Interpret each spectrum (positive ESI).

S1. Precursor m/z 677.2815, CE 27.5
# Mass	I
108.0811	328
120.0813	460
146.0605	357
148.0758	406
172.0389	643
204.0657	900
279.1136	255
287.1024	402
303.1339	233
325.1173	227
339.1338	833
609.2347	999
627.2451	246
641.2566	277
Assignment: C35H41N4O10+; most likely C35H40N4O10 as [M+H]+. No structure assigned. Likely class: Tetrapyrroles and derivatives. (p = 0.82).
Possible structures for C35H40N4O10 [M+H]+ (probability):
  12% Ep-PxB-3, COC(=O)C1C(=O)c2c([nH]c(Cc3[nH]c(C=O)c(C)c3CCO)c2C)C1c1[nH]c(C=C2NC(=O)C(C(O)CO)=C2C)c(C)c1CCC(=O)O (in silico)
  88% something else
Annotated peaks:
  108.0811: C7H10N+
  120.0813: C8H10N+
  146.0605: C9H8NO+
  148.0758: C9H10NO+
  172.0389: C10H6NO2+
  204.0657: C11H10NO3+
  279.1136: C17H15N2O2+
  287.1024: C15H15N2O4+
  303.1339: C16H19N2O4+
  325.1173: C15H19NO7+•
  339.1338: C19H19N2O4+
  609.2347: C34H33N4O7+ loss of CH8O3
  627.2451: C34H35N4O8+ loss of CH6O2

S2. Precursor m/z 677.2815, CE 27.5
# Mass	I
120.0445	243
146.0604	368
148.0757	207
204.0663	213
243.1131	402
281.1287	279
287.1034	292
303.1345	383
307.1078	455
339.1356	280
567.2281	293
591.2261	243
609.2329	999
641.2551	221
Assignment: Tentative composition C35H41N4O10+. (p = 0.61).
Annotated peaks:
  120.0445: C7H6NO+
  146.0604: C9H8NO+
  148.0757: C9H10NO+
  204.0663: C11H10NO3+
  243.1131: C14H15N2O2+
  281.1287: C17H17N2O2+
  287.1034: C15H15N2O4+
  303.1345: C16H19N2O4+
  307.1078: C18H15N2O3+
  339.1356: C19H19N2O4+
  567.2281: C34H33NO7+•
  591.2261: C34H31N4O6+ loss of CH10O4
  609.2329: C31H35N3O10+•

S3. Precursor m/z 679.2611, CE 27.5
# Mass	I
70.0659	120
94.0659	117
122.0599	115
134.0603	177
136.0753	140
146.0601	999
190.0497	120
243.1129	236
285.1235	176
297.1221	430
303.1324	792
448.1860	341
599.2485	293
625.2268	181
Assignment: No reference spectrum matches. Formula: undetermined. Low-mass fragments fit 146.0601 C9H8NO+, 122.0599 C7H8NO+.

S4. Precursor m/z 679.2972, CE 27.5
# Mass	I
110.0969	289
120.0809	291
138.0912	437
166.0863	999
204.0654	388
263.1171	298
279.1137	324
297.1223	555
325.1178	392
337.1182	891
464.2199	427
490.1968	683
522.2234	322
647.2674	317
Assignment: [M+H]+ of C35H42N4O10; best candidate, uncertain: Hv-NCC-1, COC(=O)C1C(=O)c2c([nH]c(Cc3[nH]c(C=O)c(C)c3CCO)c2C)C1c1[nH]c(CC2NC(=O)C(C(O)CO)=C2C)c(C)c1CCC(=O)O. Likely class: Tetrapyrroles and derivatives. (p = 0.57).
Possible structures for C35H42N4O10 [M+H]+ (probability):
  57% Hv-NCC-1, COC(=O)C1C(=O)c2c([nH]c(Cc3[nH]c(C=O)c(C)c3CCO)c2C)C1c1[nH]c(CC2NC(=O)C(C(O)CO)=C2C)c(C)c1CCC(=O)O
  43% something else
Annotated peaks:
  110.0969: C7H12N+
  120.0809: C8H10N+
  138.0912: C8H12NO+
  166.0863: C9H12NO2+
  204.0654: C11H10NO3+
  279.1137: C17H15N2O2+
  297.1223: C14H19NO6+•
  337.1182: C19H17N2O4+
  464.2199: C26H30N3O5+
  490.1968: C24H30N2O9+•
  522.2234: C28H32N3O7+

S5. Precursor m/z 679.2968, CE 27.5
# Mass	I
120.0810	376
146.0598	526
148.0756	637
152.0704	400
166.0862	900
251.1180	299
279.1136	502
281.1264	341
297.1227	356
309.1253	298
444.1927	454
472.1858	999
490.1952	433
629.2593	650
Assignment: [M+H]+ of C35H42N4O10; a weak lead is Hv-NCC-1, COC(=O)C1C(=O)c2c([nH]c(Cc3[nH]c(C=O)c(C)c3CCO)c2C)C1c1[nH]c(CC2NC(=O)C(C(O)CO)=C2C)c(C)c1CCC(=O)O or something close to it. Likely class: Tetrapyrroles and derivatives. (p = 0.51).
Possible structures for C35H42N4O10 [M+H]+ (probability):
  40% Hv-NCC-1, COC(=O)C1C(=O)c2c([nH]c(Cc3[nH]c(C=O)c(C)c3CCO)c2C)C1c1[nH]c(CC2NC(=O)C(C(O)CO)=C2C)c(C)c1CCC(=O)O
  60% something else
Annotated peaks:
  120.0810: C8H10N+
  146.0598: C9H8NO+
  148.0756: C9H10NO+
  152.0704: C8H10NO2+
  166.0862: C9H12NO2+
  251.1180: C16H15N2O+
  279.1136: C17H15N2O2+
  281.1264: C14H19NO5+•
  444.1927: C26H26N3O4+
  472.1858: C24H28N2O8+•
  490.1952: C24H30N2O9+•

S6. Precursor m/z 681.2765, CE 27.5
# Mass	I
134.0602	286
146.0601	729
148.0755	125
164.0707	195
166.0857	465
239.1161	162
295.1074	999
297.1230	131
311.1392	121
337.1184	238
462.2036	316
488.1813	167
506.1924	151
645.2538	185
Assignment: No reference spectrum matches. Formula: undetermined.

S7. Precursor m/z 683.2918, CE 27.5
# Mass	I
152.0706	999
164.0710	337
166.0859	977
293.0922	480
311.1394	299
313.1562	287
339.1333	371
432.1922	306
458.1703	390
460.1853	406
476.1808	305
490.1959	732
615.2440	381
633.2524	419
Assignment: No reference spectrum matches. Formula: undetermined. Low-mass fragments fit 152.0706 C8H10NO2+.

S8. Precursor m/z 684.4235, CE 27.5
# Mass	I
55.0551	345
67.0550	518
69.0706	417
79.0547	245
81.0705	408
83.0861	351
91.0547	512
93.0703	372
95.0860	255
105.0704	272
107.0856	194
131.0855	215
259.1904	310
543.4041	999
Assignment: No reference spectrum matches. Formula: undetermined. Low-mass fragments fit 131.0855 C10H11+, 107.0856 C8H11+, 105.0704 C8H9+, 95.0860 C7H11+, 93.0703 C7H9+, 91.0547 C7H7+, 83.0861 C6H11+, 81.0705 C6H9+, 79.0547 C6H7+, 69.0706 C5H9+. Possible markers: 91.0547 (benzyl or tropylium).

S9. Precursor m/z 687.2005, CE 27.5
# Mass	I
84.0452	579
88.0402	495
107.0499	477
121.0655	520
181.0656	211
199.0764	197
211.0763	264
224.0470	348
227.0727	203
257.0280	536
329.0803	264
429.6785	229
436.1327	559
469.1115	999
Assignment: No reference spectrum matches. Formula: undetermined. Low-mass fragments fit 121.0655 C8H9O+, 107.0499 C7H7O+.

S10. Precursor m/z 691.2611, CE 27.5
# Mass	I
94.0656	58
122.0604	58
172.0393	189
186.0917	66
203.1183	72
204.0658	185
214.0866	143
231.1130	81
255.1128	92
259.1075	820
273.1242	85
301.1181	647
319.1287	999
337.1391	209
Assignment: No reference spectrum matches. Formula: undetermined. Low-mass fragments fit 122.0604 C7H8NO+, 94.0656 C6H8N+.

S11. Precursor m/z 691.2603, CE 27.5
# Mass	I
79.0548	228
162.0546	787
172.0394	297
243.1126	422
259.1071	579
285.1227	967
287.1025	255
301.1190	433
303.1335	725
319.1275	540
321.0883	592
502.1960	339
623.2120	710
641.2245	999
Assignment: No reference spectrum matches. Formula: undetermined. Low-mass fragments fit 79.0548 C6H7+.

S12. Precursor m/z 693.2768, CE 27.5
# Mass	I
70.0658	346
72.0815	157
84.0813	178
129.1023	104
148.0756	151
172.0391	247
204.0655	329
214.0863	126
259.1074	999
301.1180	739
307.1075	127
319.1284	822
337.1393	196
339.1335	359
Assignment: Tentative composition C35H41N4O11+. (p = 0.71).
Annotated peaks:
  70.0658: C4H8N+
  72.0815: C4H10N+
  84.0813: C5H10N+
  129.1023: C6H13N2O+
  148.0756: C9H10NO+
  172.0391: C10H6NO2+
  204.0655: C11H10NO3+
  214.0863: C13H12NO2+
  259.1074: C14H15N2O3+
  337.1393: C16H21N2O6+

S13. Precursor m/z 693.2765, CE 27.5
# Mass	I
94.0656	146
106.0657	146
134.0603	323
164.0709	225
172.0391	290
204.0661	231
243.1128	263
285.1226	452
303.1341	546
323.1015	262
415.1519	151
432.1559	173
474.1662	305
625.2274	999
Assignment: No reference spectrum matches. Formula: undetermined. Low-mass fragments fit 106.0657 C7H8N+, 94.0656 C6H8N+.

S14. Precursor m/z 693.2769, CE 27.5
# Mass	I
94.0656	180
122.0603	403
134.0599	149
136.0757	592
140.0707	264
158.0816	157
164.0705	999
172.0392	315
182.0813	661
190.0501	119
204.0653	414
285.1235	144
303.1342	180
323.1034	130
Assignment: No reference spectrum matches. Ranked ion formulas (unconfirmed): C35H41N4O11+, score 0.14. Low-mass fragments fit 158.0816 C7H12NO3+, 140.0707 C7H10NO2+, 136.0757 C8H10NO+, 134.0599 C8H8NO+, 122.0603 C7H8NO+, 94.0656 C6H8N+. Possible markers: 136.0757 (tyrosine immonium).

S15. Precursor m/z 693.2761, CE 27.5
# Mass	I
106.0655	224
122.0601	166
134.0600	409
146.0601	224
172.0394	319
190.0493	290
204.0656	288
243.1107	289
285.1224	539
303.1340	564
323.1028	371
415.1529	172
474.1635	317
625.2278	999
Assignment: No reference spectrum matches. Formula: undetermined. Low-mass fragments fit 146.0601 C9H8NO+, 134.0600 C8H8NO+, 122.0601 C7H8NO+, 106.0655 C7H8N+.

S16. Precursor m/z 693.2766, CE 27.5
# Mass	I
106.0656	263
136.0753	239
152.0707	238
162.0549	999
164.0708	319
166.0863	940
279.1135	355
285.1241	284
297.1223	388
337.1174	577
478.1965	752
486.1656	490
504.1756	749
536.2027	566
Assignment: Tentative composition C35H41N4O11+. (p = 0.59).
Annotated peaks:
  106.0656: C7H8N+
  136.0753: C8H10NO+
  152.0707: C8H10NO2+
  162.0549: C9H8NO2+
  164.0708: C9H10NO2+
  166.0863: C9H12NO2+
  279.1135: C17H15N2O2+
  285.1241: C16H17N2O3+
  297.1223: C14H19NO6+•
  337.1174: C16H19NO7+•
  478.1965: C23H30N2O9+•
  486.1656: C24H26N2O9+•
  504.1756: C24H28N2O10+•
  536.2027: C28H30N3O8+

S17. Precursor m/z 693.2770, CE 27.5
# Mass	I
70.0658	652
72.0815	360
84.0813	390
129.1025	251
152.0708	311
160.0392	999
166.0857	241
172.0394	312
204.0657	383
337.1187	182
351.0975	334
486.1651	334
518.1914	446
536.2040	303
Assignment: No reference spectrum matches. Formula: undetermined. Low-mass fragments fit 152.0708 C8H10NO2+, 129.1025 C6H13N2O+, 84.0813 C5H10N+, 70.0658 C4H8N+. Possible markers: 84.0813 (lysine or pipecolate immonium), 70.0658 (proline immonium).

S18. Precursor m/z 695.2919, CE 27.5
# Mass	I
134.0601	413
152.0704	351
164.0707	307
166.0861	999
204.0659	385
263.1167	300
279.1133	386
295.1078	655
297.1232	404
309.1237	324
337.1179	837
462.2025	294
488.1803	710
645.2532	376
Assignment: C35H43N4O11+; most likely C35H42N4O11 as [M+H]+. No structure assigned. (p = 0.90).
Annotated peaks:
  134.0601: C8H8NO+
  152.0704: C8H10NO2+
  164.0707: C9H10NO2+
  166.0861: C9H12NO2+
  204.0659: C11H10NO3+
  263.1167: C14H17NO4+•
  279.1133: C17H15N2O2+
  295.1078: C17H15N2O3+
  297.1232: C17H17N2O3+
  309.1237: C18H17N2O3+
  462.2025: C26H28N3O5+
  488.1803: C24H28N2O9+•

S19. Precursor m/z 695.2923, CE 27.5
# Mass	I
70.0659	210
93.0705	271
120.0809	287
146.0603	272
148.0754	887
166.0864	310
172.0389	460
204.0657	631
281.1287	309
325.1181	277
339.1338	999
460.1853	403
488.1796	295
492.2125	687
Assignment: Tentative composition C35H43N4O11+. (p = 0.58).
Possible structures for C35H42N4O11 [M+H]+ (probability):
  8% COC(=O)C1C(=O)c2c([nH]c(Cc3[nH]c(C=O)c(C)c3CCO)c2C)C1c1[nH]c(CC2NC(=O)C(C(O)CO)=C2C)c(C)c1CC(O)C(=O)O (in silico)
  5% COC(=O)C1C(=O)c2c([nH]c(Cc3[nH]c(C=O)c(C)c3CCO)c2C)C1c1[nH]c(CC2NC(=O)C(C(O)CO)=C2C)c(CO)c1CCC(=O)O (in silico)
  87% something else
Annotated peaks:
  70.0659: C4H8N+
  93.0705: C7H9+
  120.0809: C8H10N+
  146.0603: C9H8NO+
  148.0754: C9H10NO+
  166.0864: C9H12NO2+
  172.0389: C10H6NO2+
  204.0657: C11H10NO3+
  281.1287: C17H17N2O2+
  325.1181: C18H17N2O4+
  339.1338: C19H19N2O4+
  460.1853: C23H28N2O8+•
  488.1796: C24H28N2O9+•
  492.2125: C24H32N2O9+•

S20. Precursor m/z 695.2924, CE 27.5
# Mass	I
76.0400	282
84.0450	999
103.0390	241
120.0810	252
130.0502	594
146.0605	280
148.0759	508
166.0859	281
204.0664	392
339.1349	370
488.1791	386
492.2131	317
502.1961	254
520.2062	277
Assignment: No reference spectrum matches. Formula: undetermined. Mass differences fit C8H13NO5 to 492.2131. Low-mass fragments fit 130.0502 C5H8NO3+, 120.0810 C8H10N+, 103.0390 C4H7O3+, 84.0450 C4H6NO+, 76.0400 C2H6NO2+. Possible markers: 120.0810 (phenylalanine immonium), 84.0450 (glutamate or glutamine fragment).

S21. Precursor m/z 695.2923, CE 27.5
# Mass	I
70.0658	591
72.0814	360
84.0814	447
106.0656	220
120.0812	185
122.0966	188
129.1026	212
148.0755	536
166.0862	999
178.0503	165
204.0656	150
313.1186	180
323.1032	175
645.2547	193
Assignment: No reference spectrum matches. Formula: undetermined. Low-mass fragments fit 129.1026 C6H13N2O+, 122.0966 C8H12N+, 120.0812 C8H10N+, 106.0656 C7H8N+, 84.0814 C5H10N+, 72.0814 C4H10N+, 70.0658 C4H8N+. Possible markers: 120.0812 (phenylalanine immonium), 84.0814 (lysine or pipecolate immonium), 70.0658 (proline immonium).

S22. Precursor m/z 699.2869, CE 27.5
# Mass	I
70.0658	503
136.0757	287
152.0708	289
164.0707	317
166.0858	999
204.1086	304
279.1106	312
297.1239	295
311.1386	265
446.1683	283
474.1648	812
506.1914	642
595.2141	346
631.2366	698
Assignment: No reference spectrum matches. Formula: undetermined. Low-mass fragments fit 152.0708 C8H10NO2+, 136.0757 C8H10NO+, 70.0658 C4H8N+. Possible markers: 136.0757 (tyrosine immonium), 70.0658 (proline immonium).

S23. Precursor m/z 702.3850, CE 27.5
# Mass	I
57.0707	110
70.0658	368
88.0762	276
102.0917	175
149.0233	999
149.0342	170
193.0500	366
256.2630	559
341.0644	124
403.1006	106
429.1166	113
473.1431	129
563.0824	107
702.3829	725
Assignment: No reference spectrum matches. Formula: undetermined. Low-mass fragments fit 149.0233 C8H5O3+, 102.0917 C5H12NO+, 88.0762 C4H10NO+, 70.0658 C4H8N+. Possible markers: 149.0233 (phthalate), 70.0658 (proline immonium).

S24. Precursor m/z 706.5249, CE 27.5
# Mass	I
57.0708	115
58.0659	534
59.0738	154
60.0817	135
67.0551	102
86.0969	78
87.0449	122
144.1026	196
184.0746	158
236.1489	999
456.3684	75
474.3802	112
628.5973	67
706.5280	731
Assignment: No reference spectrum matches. Formula: undetermined. Low-mass fragments fit 144.1026 C7H14NO2+, 86.0969 C5H12N+.

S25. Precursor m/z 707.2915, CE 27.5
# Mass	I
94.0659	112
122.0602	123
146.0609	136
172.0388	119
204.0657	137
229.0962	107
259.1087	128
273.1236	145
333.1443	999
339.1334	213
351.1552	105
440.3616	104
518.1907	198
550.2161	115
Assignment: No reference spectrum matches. Formula: undetermined. Low-mass fragments fit 122.0602 C7H8NO+, 94.0659 C6H8N+.

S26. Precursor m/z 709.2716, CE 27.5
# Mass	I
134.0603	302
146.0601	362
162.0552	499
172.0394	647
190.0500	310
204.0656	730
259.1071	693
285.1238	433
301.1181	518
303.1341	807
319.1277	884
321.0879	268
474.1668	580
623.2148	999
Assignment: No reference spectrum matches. Formula: undetermined. Low-mass fragments fit 146.0601 C9H8NO+.

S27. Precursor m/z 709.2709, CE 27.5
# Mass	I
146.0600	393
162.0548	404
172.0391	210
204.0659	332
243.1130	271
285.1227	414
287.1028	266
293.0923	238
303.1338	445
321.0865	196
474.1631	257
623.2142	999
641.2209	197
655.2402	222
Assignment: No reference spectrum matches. Formula: undetermined. Mass differences fit 3 H2O to 655.2402. Low-mass fragments fit 146.0600 C9H8NO+.

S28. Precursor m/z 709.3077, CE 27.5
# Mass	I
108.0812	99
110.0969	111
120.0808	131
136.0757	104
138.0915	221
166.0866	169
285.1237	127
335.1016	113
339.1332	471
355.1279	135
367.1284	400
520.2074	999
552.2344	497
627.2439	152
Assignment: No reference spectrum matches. Formula: undetermined. Low-mass fragments fit 138.0915 C8H12NO+, 136.0757 C8H10NO+, 120.0808 C8H10N+, 110.0969 C7H12N+, 108.0812 C7H10N+.

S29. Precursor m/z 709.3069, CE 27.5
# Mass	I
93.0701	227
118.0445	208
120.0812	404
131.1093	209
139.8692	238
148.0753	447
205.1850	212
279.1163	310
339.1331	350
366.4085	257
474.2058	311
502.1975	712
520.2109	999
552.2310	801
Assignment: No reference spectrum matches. Formula: undetermined. Low-mass fragments fit 120.0812 C8H10N+, 93.0701 C7H9+. Possible markers: 120.0812 (phenylalanine immonium).

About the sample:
Organism listed for the study: Marchantia polymorpha
Acquired on: Q Exactive
Title: Reference metabolome of Marchantia polymorpha, several tissues, redundant spectra removed
